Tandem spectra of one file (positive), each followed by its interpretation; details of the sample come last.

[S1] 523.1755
strong (>30%): 164.0343 [C8H6NO3+] 182.0451 [C8H8NO4+]
medium (5-30%): 85.0285 [C4H5O2+] 145.0497 [C6H9O4+] 136.0411 127.0392 [C6H7O3+] 183.0483 165.0379 97.0295 140.0702 [C7H10NO2+]
ID: [M+NH4]+ of C20H27NO14; probably DIBOA + O-Hex-Hex, O=C1C(OC2OC(CO)C(OC3OC(CO)C(O)C(O)C3O)C(O)C2O)Oc2ccccc2N1O or a near isomer. Likely class: Benzoxazines. Retention time: 0.8 min.
Chance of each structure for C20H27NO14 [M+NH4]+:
  0.37 DIBOA + O-Hex-Hex, O=C1C(OC2OC(CO)C(OC3OC(CO)C(O)C(O)C3O)C(O)C2O)Oc2ccccc2N1O
  0.03 O=C1C(OC2OC(COC3OC(CO)C(O)C(O)C3O)C(O)C(O)C2O)Oc2ccccc2N1O (in silico)
  0.60 something else

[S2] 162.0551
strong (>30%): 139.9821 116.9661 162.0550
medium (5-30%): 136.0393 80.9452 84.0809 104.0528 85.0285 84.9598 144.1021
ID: Tentative composition C9H8NO2+. This ion alone may not settle the call. Some main peaks are unassigned, so the spectrum may be mixed. Retention time: 0.5 min.

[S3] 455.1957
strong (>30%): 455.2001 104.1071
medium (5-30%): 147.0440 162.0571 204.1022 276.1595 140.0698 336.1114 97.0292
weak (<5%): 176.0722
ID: Low-mass fragments fit 104.1071 C5H14NO+, 97.0292 C5H5O2+. Retention time: 0.8 min.

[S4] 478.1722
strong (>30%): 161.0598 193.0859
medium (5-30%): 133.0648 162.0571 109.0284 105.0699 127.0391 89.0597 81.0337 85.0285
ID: Low-mass fragments fit 105.0699 C8H9+, 89.0597 C4H9O2+, 85.0285 C4H5O2+, 81.0337 C5H5O+. Retention time: 2.2 min.

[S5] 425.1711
strong (>30%): 309.0748 [C18H13O5+] 425.1715 [precursor] 408.1441 [C23H22NO6+] 130.0863 [C6H12NO2+] 187.0391 [C11H7O3+] 185.0423 242.0448 [C13H8NO4+] 277.0492 [C17H9O4+]
medium (5-30%): 409.1552 310.0779
ID: Tentative composition C23H25N2O6+. Retention time: 2.1 min.

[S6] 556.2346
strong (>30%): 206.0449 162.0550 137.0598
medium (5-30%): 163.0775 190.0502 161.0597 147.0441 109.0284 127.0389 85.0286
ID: Low-mass fragments fit 85.0286 C4H5O2+. Retention time: 2.2 min.

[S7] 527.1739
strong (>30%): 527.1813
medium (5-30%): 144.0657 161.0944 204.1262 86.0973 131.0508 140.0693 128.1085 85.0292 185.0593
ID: Low-mass fragments fit 144.0657 C6H10NO3+, 86.0973 C5H12N+, 85.0292 C4H5O2+. Retention time: 1.4 min.

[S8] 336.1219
strong (>30%): 193.0643 [C6H13N2O3S+] 176.0376 [C6H10NO3S+] 76.0218 [C2H6NS+] 90.0549 [C3H8NO2+] 144.0114 [C5H6NO2S+] 124.0773 85.0285 [C4H5O2+] 84.0446 [C4H6NO+] 247.0747 [C9H15N2O4S+] 144.0654 [C6H10NO3+]
ID: Tentative composition C12H22N3O6S+. Retention time: 0.6 min.
Chance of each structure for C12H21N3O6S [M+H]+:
  0.14 Glutathione ethyl ester, CCOC(=O)CNC(=O)C(CS)NC(=O)CCC(N)C(=O)O
  0.05 CC(NC(=O)C(CS)NC(=O)CCCC(N)C(=O)O)C(=O)O
  0.81 something else

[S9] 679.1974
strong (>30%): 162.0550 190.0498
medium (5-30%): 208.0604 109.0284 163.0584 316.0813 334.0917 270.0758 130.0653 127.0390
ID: Low-mass fragments fit 130.0653 C9H8N+. Retention time: 1.9 min.

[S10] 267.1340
strong (>30%): 267.1338 [precursor] 223.1442 [C12H19N2O2+]
medium (5-30%): 85.0284 [C4H5O2+] 120.0808 [C8H10N+] 136.0635 [C7H8N2O+•] 120.0458 127.0405 222.0474 112.0769 155.0837
ID: Tentative composition C13H19N2O4+. This scan alone may not settle the call. Retention time: 0.6 min.

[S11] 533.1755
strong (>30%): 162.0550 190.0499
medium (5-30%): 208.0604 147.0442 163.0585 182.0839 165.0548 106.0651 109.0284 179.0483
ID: Low-mass fragments fit 106.0651 C7H8N+. Candidate ion formulas, none certain: C17H33N4O13S+ (score 0.16, explains 93%). Retention time: 1.9 min.

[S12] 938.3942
strong (>30%): 147.0441 [C9H7O2+] 204.1020 [C12H14NO2+] 177.0546 [C10H9O3+]
medium (5-30%): 938.3911 [precursor] 119.0492 [C8H7O+] 148.0475 145.0283 [C9H5O2+] 460.2208 454.2549
weak (<5%): 205.1053
ID: Tentative composition C47H60N3O17+. Retention time: 2.4 min.

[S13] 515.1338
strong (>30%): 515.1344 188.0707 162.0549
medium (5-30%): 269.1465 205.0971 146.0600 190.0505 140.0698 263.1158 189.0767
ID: Candidate ion formulas, none certain: C21H27N2O11S+ (score 0.32, explains 100%). Retention time: 1.0 min.

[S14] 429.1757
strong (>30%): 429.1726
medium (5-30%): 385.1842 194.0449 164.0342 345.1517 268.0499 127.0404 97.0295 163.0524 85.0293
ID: Low-mass fragments fit 85.0293 C4H5O2+. Retention time: 1.5 min.

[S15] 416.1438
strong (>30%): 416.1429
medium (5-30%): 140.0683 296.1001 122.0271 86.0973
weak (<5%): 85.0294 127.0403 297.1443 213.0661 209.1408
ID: Losses from the precursor: C8H13NO5 to 213.0661. Low-mass fragments fit 86.0973 C5H12N+, 85.0294 C4H5O2+. Retention time: 1.3 min.

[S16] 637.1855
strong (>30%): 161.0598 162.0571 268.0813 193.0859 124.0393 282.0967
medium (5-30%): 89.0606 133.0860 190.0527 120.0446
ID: Low-mass fragments fit 89.0606 C4H9O2+. Retention time: 2.1 min.

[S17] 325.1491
strong (>30%): 117.0910 [C6H13O2+] 164.0343 85.0285 [C4H5O2+] 127.0390 [C6H7O3+] 105.0183 [C3H5O4+]
medium (5-30%): 97.0285 [C5H5O2+] 145.0496 [C6H9O4+] 99.0805 [C6H11O+] 136.0757 109.0286 [C6H5O2+]
ID: C13H25O9+; most likely C13H24O9 as [M+H]+. No structure assigned. This ion alone may not settle the call. Retention time: 1.0 min.

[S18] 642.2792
strong (>30%): 209.0809 [C11H13O4+] 121.0285 [C7H5O2+] 181.0860 [C10H13O3+] 149.0598 [C9H9O2+]
medium (5-30%): 131.0492 [C9H7O+] 177.0548 [C10H9O3+] 210.0882 [C11H14O4+•] 162.0551 [C9H8NO2+] 163.0754 [C10H11O2+] 181.0501 [C9H9O4+]
ID: Tentative composition C30H44NO14+. This scan alone may not settle the call. Retention time: 2.2 min.

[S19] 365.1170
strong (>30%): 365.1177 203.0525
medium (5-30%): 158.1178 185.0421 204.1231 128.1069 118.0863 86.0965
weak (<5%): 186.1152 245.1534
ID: Candidate ion formulas, none certain: C17H21N2O5S+ (score 0.62, explains 90%). The first would be C17H20N2O5S as [M+H]+. Assuming C17H21N2O5S+: fragments: 245.1534 C16H21O2+, 203.0525 C12H11OS+, 185.0421 C12H9S+, 158.1178 C8H16NO2+, 128.1069 C7H14NO+, 118.0863 C5H12NO2+, 86.0965 C5H12N+. Retention time: 1.5 min.

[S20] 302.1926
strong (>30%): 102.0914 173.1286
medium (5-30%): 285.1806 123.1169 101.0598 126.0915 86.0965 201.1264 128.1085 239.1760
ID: Low-mass fragments fit 123.1169 C9H15+, 86.0965 C5H12N+. Retention time: 0.8 min.

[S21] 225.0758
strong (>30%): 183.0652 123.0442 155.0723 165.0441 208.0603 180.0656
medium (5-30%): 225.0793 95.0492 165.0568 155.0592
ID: Losses from the precursor: C2H2O to 183.0652. Retention time: 0.8 min.

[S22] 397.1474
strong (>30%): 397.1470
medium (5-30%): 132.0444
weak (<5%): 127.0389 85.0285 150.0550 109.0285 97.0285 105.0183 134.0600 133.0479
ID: Tentative composition C17H26NaO9+. This scan alone may not settle the call. Retention time: 1.9 min.

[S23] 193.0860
strong (>30%): 161.0597 [C10H9O2+] 166.0498 133.0647 [C9H9O+] 110.0600 105.0698 [C8H9+]
medium (5-30%): 95.0491 [C6H7O+] 149.0471 162.0630 193.0858 [precursor] 151.0264
ID: Ion formula C11H13O3+; adduct and structure open. This scan alone may not settle the call. Retention time: 2.0 min.

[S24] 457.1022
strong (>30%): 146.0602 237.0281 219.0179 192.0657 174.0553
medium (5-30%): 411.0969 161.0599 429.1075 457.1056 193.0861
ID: Likely calcium adduct ion: CaC17H22N4O7Na+. Retention time: 1.7 min.

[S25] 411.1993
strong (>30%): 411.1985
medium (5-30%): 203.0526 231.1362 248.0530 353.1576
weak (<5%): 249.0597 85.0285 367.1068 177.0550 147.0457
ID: Losses from the precursor: C6H12O6 to 231.1362. Low-mass fragments fit 85.0285 C4H5O2+. Retention time: 1.9 min.

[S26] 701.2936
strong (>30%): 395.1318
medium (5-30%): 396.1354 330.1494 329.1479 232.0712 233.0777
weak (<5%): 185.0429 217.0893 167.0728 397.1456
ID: Candidate ion formulas, none certain: C39H40F3N4O5+ (score 0.58, explains 98%); C42H39F2N4O4+ (score 0.40, explains 98%). The first would be C39H39F3N4O5 as [M+H]+. Assuming C39H40F3N4O5+: fragments: 232.0712 C11H10N3O3+, 185.0429 C6H8F3O3+. Retention time: 1.7 min.

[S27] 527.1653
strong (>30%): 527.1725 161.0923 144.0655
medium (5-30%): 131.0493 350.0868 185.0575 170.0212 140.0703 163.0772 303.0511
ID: Low-mass fragments fit 161.0923 C6H13N2O3+, 144.0655 C6H10NO3+. Retention time: 1.3 min.

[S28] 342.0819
strong (>30%): 180.0291 [C8H6NO4+]
medium (5-30%): 85.0285 [C4H5O2+] 165.1121 181.0353 127.0389 [C6H7O3+] 164.0342 [C8H6NO3+] 103.0753 [C5H11O2+] 97.0284 [C5H5O2+] 145.0496 [C6H9O4+] 136.0618
ID: C14H16NO9+; most likely C14H15NO9 as [M+H]+. No structure assigned. Retention time: 0.6 min.

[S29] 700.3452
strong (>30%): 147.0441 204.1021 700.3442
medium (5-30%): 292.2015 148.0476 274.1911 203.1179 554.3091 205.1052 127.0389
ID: Candidate ion formulas, none certain: C36H50N3O11+ (score 0.13, explains 100%). Retention time: 2.4 min.

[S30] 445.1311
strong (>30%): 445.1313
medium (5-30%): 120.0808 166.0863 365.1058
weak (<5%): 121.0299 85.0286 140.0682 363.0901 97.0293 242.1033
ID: Low-mass fragments fit 120.0808 C8H10N+, 97.0293 C5H5O2+, 85.0286 C4H5O2+. Retention time: 0.6 min.

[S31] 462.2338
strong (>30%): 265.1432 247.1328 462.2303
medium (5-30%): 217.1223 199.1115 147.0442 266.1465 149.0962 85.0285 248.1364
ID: Low-mass fragments fit 85.0285 C4H5O2+. Retention time: 2.4 min.

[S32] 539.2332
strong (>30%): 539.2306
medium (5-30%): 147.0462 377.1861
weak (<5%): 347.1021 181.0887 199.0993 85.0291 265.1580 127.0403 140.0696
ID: Low-mass fragments fit 85.0291 C4H5O2+. Retention time: 1.6 min.

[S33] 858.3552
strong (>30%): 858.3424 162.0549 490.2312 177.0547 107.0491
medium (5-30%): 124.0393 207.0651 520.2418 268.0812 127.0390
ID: Unknown. Retention time: 2.7 min.

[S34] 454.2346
strong (>30%): 454.2328 [precursor] 437.2077 [C25H29N2O5+] 244.0965 [C14H14NO3+] 199.0785
medium (5-30%): 162.0574 436.2259 [C25H30N3O4+] 438.2200 383.1671 216.0690 [C15H8N2+•] 140.0705 [C7H10NO2+]
ID: Tentative composition C25H32N3O5+. Retention time: 1.9 min.

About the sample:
Organism or sample type: Zea mays with Bacillus subtilis
Acquired on: Q-Exactive
Preparation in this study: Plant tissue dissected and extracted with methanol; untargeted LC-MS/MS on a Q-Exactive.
Material: corn plant tissue
Extract: methanol
Treatment: Bacillus subtilis inoculation
Study: Corn-Bacillus Interaction V
Keywords: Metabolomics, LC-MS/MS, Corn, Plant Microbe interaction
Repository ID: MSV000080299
